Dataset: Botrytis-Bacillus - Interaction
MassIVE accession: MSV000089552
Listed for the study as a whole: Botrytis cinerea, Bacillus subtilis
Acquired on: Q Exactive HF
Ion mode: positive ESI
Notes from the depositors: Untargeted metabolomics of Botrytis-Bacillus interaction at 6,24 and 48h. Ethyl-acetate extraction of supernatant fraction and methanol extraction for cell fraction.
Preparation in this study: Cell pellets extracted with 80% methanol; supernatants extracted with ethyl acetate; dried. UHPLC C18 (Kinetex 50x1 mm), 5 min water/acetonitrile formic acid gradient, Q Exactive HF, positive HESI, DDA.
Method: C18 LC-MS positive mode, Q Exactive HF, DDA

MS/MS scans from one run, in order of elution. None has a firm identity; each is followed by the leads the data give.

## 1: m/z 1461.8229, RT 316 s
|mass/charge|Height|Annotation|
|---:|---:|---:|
|1461.824|100|C73H113N12O19+ (precursor)|
|1444.802|9|C73H110N11O19+ (NH3 lost)|
|1443.806|13||
|1433.832|22|C72H113N12O18+ (CO lost)|
|1426.794|7|C73H108N11O18+ (H2O + NH3 lost)|
|1362.768|19||
|1094.552|13||
|980.479|16||
|952.475|8||
|606.294|10||
|509.245|6||
|389.184|10||
|326.150|10|C18H20N3O3+|
|298.154|6|C13H16N9+|
|247.108|11|C13H15N2O3+|
|246.125|7|C13H16N3O2+|
|243.113|12|C14H15N2O2+|
|235.144|14|C13H19N2O2+|
|226.119|47|C10H16N3O3+|
|224.180|7||
|198.124|14|C9H16N3O2+|
|169.133|8|C9H17N2O+|
|154.086|6|C8H12NO2+|
|136.076|34|C8H10NO+|
|124.112|13|C8H14N+|
|115.087|52|C5H11N2O+|
|102.055|16|C4H8NO2+|
|101.071|6|C4H9N2O+|
Likely formula C73H112N12O19 ([M+H]+, ion C73H113N12O19+). Class: Peptidomimetics.

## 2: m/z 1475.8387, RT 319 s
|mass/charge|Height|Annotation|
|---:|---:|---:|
|1475.839|100|C74H115N12O19+ (precursor)|
|1458.808|9||
|1457.832|15|C74H113N12O18+ (H2O lost)|
|1447.845|26|C73H115N12O18+ (CO lost)|
|1440.814|6||
|1376.765|19|C70H106N9O19+ (C4H9N3 lost)|
|1128.670|7||
|1108.563|11||
|994.489|17||
|966.493|9||
|645.419|7||
|620.309|9||
|523.254|8||
|389.181|17||
|326.150|9|C18H20N3O3+|
|264.135|9|C13H18N3O3+|
|260.140|8|C14H18N3O2+|
|249.160|21|C14H21N2O2+|
|247.108|12|C13H15N2O3+|
|246.125|7|C13H16N3O2+|
|243.113|13|C14H15N2O2+|
|226.119|57|C10H16N3O3+|
|198.124|13|C9H16N3O2+|
|169.133|10|C9H17N2O+|
|136.076|39|C8H10NO+|
|124.112|14|C8H14N+|
|115.087|54|C5H11N2O+|
|102.055|19|C4H8NO2+|
Likely formula C74H114N12O19 ([M+H]+, ion C74H115N12O19+). Class: Peptidomimetics.
Ranked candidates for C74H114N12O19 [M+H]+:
  19% SNA-60-367-17, CCC(C)C1N=C(O)C(Cc2ccc(O)cc2)N=C(O)C(CCC(N)=O)N=C(O)C2CCCN2C(=O)C(C(C)C)N=C(O)C(CCC(=O)O)N=C(O)C(C(C)O)N=C(O)C(NC(=O)C(CCCN)NC(=O)C(CCC(=O)O)NC(=O)CCCCCCCCCCCCC(C)C)Cc2ccc(cc2)OC1=O
  16% SNA-60-367-18, CCCCCCCCCCCCCCCC(=O)NC(CCC(=O)O)C(=O)NC(CCCN)C(=O)NC1Cc2ccc(cc2)OC(=O)C(C(C)CC)N=C(O)C(Cc2ccc(O)cc2)N=C(O)C(CCC(N)=O)N=C(O)C2CCCN2C(=O)C(C(C)C)N=C(O)C(CCC(=O)O)N=C(O)C(C(C)O)N=C1O
  65% none of these

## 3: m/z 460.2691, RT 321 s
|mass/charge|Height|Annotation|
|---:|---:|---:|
|303.349|7||
|303.306|4||
|147.065|3||
|146.946|2||
|135.081|34|C9H11O+|
|119.086|100|C9H11+|
|107.086|11|C8H11+|
|102.935|2||
|90.027|2||
|69.034|5|C4H5O+|
|59.974|2||
The ion is C26H38NO6+. This scan alone may not settle the call.

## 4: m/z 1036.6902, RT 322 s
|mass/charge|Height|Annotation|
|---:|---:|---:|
|685.445|7|C39H61N2O8+|
|596.423|5|C27H58N5O9+|
|483.343|9|C26H47N2O6+|
|465.330|6|C21H45N4O7+|
|441.271|11||
|395.265|4||
|370.258|15|C16H32N7O3+|
|352.247|16|C16H30N7O2+|
|342.202|7||
|328.187|12|C15H26N3O5+|
|324.254|4||
|303.333|5||
|283.200|5||
|255.170|4|C13H23N2O3+|
|245.185|4||
|240.232|5|C15H30NO+|
|229.118|12|C10H17N2O4+|
|227.176|24|C12H23N2O2+|
|201.123|19|C9H17N2O3+|
|199.180|25||
|185.164|9|C10H21N2O+|
|183.113|4|C9H15N2O2+|
|132.102|6|C6H14NO2+|
|130.050|7|C5H8NO3+|
|102.056|14|C4H8NO2+|
|86.097|100|C5H12N+|
|84.045|19|C4H6NO+|
|72.081|11|C4H10N+|
Likely formula C53H93N7O13 ([M+H]+, ion C53H94N7O13+). Class: Peptidomimetics.
Ranked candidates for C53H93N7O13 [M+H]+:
  30% Surfactin C, CC(C)CCCCCCCCCC1CC(O)=NC(CCC(=O)O)C(O)=NC(CC(C)C)C(O)=NC(CC(C)C)C(O)=NC(C(C)C)C(O)=NC(CC(=O)O)C(O)=NC(CC(C)C)C(O)=NC(CC(C)C)C(=O)O1
  15% CCCCCCCCCCCCC1CC(=O)NC(CCC(=O)O)C(=O)NC(CC(C)C)C(=O)NC(CC(C)C)C(=O)NC(C(C)C)C(=O)NC(CC(=O)O)C(=O)NC(CC(C)C)C(=O)NC(CC(C)C)C(=O)O1
  7% CC(C)CCCCCCCCCCC1OC(=O)C(CC(C)C)NC(=O)C(CC(C)C)NC(=O)C(CC(=O)O)NC(=O)C(C(C)C)NC(=O)C(CC(C)C)NC(=O)C(CC(C)C)NC(=O)C(CCC(=O)O)NC1=O
  6% CCC(C)CCCCCCCCC1CC(O)=NC(CCC(=O)O)C(O)=NC(CC(C)C)C(O)=NC(CC(C)C)C(O)=NC(C(C)C)C(O)=NC(CC(=O)O)C(O)=NC(CC(C)C)C(O)=NC(CC(C)C)C(=O)O1
  5% CCC(C)CCCCCCCCC1CC(=O)NC(CCC(=O)O)C(=O)NC(CC(C)C)C(=O)NC(CC(C)C)C(=O)NC(C(C)C)C(=O)NC(CC(=O)O)C(=O)NC(CC(C)C)C(=O)NC(C(C)CC)C(=O)O1
  37% none of these

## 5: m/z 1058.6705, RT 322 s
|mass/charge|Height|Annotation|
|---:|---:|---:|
|1058.671|100|C53H93N7NaO13+ (precursor)|
|945.590|8||
|832.501|5|C36H71N7NaO13+|
|814.501|6||
|742.508|14||
|707.433|9||
|690.136|3||
|671.477|7||
|594.349|9||
|524.416|3||
|481.265|12||
|463.253|5||
|415.204|3||
|391.267|17|C16H35N6O5+|
|366.241|4||
|365.254|5||
|320.232|9|C16H31N3NaO2+|
|224.140|4|C11H18N3O2+|
|224.118|6|C14H14N3+|
|213.099|3||
|181.043|3||
|105.881|3||
Likely formula C53H93N7O13 ([M+Na]+, ion C53H93N7NaO13+). Class: Peptidomimetics.
Ranked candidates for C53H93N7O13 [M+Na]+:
  30% Surfactin C, CC(C)CCCCCCCCCC1CC(O)=NC(CCC(=O)O)C(O)=NC(CC(C)C)C(O)=NC(CC(C)C)C(O)=NC(C(C)C)C(O)=NC(CC(=O)O)C(O)=NC(CC(C)C)C(O)=NC(CC(C)C)C(=O)O1
  10% CC(C)CCCCCCCCCCC1OC(=O)C(CC(C)C)NC(=O)C(CC(C)C)NC(=O)C(CC(=O)O)NC(=O)C(C(C)C)NC(=O)C(CC(C)C)NC(=O)C(CC(C)C)NC(=O)C(CCC(=O)O)NC1=O
  10% CCCCCCCCCCCCC1CC(=O)NC(CCC(=O)O)C(=O)NC(CC(C)C)C(=O)NC(CC(C)C)C(=O)NC(C(C)C)C(=O)NC(CC(=O)O)C(=O)NC(CC(C)C)C(=O)NC(CC(C)C)C(=O)O1
  6% CCC(C)CCCCCCCCC1CC(O)=NC(CCC(=O)O)C(O)=NC(CC(C)C)C(O)=NC(CC(C)C)C(O)=NC(C(C)C)C(O)=NC(CC(=O)O)C(O)=NC(CC(C)C)C(O)=NC(CC(C)C)C(=O)O1
  6% CCC(C)CCCCCCCCC1CC(=O)NC(CCC(=O)O)C(=O)NC(CC(C)C)C(=O)NC(CC(C)C)C(=O)NC(C(C)C)C(=O)NC(CC(=O)O)C(=O)NC(CC(C)C)C(=O)NC(C(C)CC)C(=O)O1
  38% none of these

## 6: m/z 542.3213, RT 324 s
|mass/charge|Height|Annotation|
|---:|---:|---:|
|483.247|22||
|359.253|6||
|337.273|32||
|303.326|10||
|214.020|3||
|192.813|3||
|146.982|100|C2H5NaO4P+|
|133.102|4|C10H13+|
|127.149|3||
|123.117|5|C9H15+|
|109.101|4|C8H13+|
|95.086|8|C7H11+|
|86.097|33|C5H12N+|
|83.086|5|C6H11+|
|81.071|13|C6H9+|
|71.074|4||
|69.070|10|C5H9+|
|67.055|8|C5H7+|
|57.034|4|C3H5O+|
|55.055|8|C4H7+|
Likely the lipid LPC 18:2 (C26H50NO7P, [M+Na]+).

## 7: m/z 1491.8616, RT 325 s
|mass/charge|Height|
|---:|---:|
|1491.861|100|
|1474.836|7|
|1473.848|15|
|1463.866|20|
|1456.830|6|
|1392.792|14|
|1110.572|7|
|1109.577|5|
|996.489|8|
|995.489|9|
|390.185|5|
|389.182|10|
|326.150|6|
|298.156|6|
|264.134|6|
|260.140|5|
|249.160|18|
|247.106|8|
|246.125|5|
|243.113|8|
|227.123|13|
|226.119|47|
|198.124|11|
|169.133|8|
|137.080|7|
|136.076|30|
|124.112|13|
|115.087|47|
Likely formula C75H116N12O19 ([M+H]+, ion C75H117N12O19+). What was isolated is the M+2 isotope of that ion.

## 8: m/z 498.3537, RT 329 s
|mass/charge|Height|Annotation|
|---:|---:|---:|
|468.458|2||
|356.278|2||
|303.347|3||
|254.247|8|C16H32NO+|
|226.117|2||
|184.071|2||
|115.087|100|C5H11N2O+|
|102.055|37|C4H8NO2+|
|84.045|20|C4H6NO+|
|70.066|27|C4H8N+|
Best ion formula, uncertain: C26H48N3O6+.

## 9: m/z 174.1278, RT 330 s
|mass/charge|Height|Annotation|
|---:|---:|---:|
|174.128|100|C12H16N+ (precursor)|
|169.035|5||
|159.104|7|C11H13N+•|
|158.096|4|C11H12N+ (CH4 lost)|
|146.096|10|C10H12N+ (C2H4 lost)|
|145.089|5|C10H11N+•|
|144.082|3|C10H10N+ (C2H6 lost)|
|132.081|22|C9H10N+ (C3H6 lost)|
|128.087|3||
|118.065|11|C8H8N+ (C4H8 lost)|
|88.022|3||
|57.071|3|C4H9+|
Likely 2,2,4-Trimethyl-1,2-dihydroquinoline, CC1=CC(C)(C)Nc2ccccc21 (C12H15N, [M+H]+). Class: Quinolines and derivatives.
Ranked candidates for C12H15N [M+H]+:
  84% 2,2,4-Trimethyl-1,2-dihydroquinoline, CC1=CC(C)(C)Nc2ccccc21
  16% none of these

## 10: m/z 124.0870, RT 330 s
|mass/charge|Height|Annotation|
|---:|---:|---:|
|124.087|100|C6H10N3+ (precursor)|
|83.061|11|C4H7N2+ (C2H3N lost)|
|57.461|4||
The ion is C6H10N3+. This scan alone may not settle the call.

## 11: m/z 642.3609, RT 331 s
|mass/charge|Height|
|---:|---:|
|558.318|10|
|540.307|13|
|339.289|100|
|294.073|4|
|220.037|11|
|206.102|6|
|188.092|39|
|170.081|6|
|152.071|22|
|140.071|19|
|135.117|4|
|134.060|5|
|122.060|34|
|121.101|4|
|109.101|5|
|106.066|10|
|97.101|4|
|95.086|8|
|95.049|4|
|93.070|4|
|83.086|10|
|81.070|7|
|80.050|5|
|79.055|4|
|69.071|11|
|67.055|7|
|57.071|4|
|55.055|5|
Fragments with one fitting formula: 152.071 C8H10NO2+, 140.071 C7H10NO2+, 122.060 C7H8NO+, 106.066 C7H8N+, 95.086 C7H11+, 83.086 C6H11+, 81.070 C6H9+, 67.055 C5H7+. No formula scored well. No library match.

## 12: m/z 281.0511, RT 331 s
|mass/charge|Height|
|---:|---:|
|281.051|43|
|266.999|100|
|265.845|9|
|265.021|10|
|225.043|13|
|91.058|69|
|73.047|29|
Reads as siloxane background ion.

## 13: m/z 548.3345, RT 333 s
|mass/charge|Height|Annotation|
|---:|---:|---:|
|337.273|12||
|303.315|3||
|218.058|18|C8H13NO4P+|
|132.102|4|C6H14NO2+|
|114.092|100|C6H12NO+|
|95.086|3||
|86.097|2||
|81.070|5|C6H9+|
|70.066|3||
|69.071|3||
[M+H]+ of C27H50NO8P; a weak lead is CCCCCC=CCC=CCCCCCCCC(=O)OCC(O)COP(=O)(O)OCCNC(=O)CCC or something close to it.
Ranked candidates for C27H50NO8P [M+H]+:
  69% CCCCCC=CCC=CCCCCCCCC(=O)OCC(O)COP(=O)(O)OCCNC(=O)CCC
  31% none of these

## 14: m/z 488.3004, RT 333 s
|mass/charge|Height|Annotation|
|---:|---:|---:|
|224.134|8||
|135.081|7|C9H11O+|
|119.086|26|C9H11+|
|82.889|4||
|74.097|100|C4H12N+|
|57.071|12|C4H9+|
Best ion formula, uncertain: C28H42NO6+. This scan alone may not settle the call.

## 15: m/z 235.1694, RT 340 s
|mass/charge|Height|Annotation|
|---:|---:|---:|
|235.169|100|C15H23O2+ (precursor)|
|224.121|5||
|179.107|42|C11H15O2+ (*c1cc(C=O)cc(C(C)(C)C)c1O)|
|95.964|2||
|95.085|3|C7H11+|
|57.071|41|C4H9+ (*C(C)(C)C)|
Likely 3,5-Ditert-butyl-4-hydroxybenzaldehyde, CC(C)(C)c1cc(C=O)cc(C(C)(C)C)c1O (C15H22O2, [M+H]+).
Ranked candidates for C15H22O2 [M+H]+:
  88% 3,5-Ditert-butyl-4-hydroxybenzaldehyde, CC(C)(C)c1cc(C=O)cc(C(C)(C)C)c1O
  6% 3,5-Di-tert-butylsalicylaldehyde, CC(C)(C)c1cc(C=O)c(O)c(C(C)(C)C)c1
  6% none of these

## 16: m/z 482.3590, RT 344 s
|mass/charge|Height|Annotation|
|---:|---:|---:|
|224.120|6||
|142.147|3||
|115.087|100|C5H11N2O+|
|102.056|23|C4H8NO2+|
|84.045|12|C4H6NO+|
|73.057|3||
|70.066|34|C4H8N+|
Best ion formula, uncertain: C26H48N3O5+.

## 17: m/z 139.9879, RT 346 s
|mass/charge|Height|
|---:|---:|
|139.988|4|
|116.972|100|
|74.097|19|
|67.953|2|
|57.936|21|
Reads as inorganic or metal-containing ion.

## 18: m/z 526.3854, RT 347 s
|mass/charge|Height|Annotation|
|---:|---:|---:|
|288.092|6||
|282.279|8|C18H36NO+|
|258.253|6||
|117.993|6||
|115.087|100|C5H11N2O+|
|102.055|46|C4H8NO2+|
|97.076|6|C5H9N2+|
|84.045|25|C4H6NO+|
|81.064|5||
|70.066|36|C4H8N+|
|60.049|5||
Likely formula C28H51N3O6 ([M+H]+, ion C28H52N3O6+).

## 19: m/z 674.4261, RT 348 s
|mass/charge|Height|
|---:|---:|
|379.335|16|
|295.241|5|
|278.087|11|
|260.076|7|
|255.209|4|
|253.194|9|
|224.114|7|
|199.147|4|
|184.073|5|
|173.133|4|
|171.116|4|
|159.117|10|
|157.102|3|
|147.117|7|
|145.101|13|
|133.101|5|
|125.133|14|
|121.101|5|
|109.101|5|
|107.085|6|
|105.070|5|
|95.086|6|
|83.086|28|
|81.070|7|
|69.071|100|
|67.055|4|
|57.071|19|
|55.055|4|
Fragments with one fitting formula: 147.117 C11H15+, 145.101 C11H13+, 125.133 C9H17+, 109.101 C8H13+, 107.085 C8H11+, 105.070 C8H9+, 95.086 C7H11+, 83.086 C6H11+, 81.070 C6H9+, 69.071 C5H9+, 57.071 C4H9+. No formula scored well. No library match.
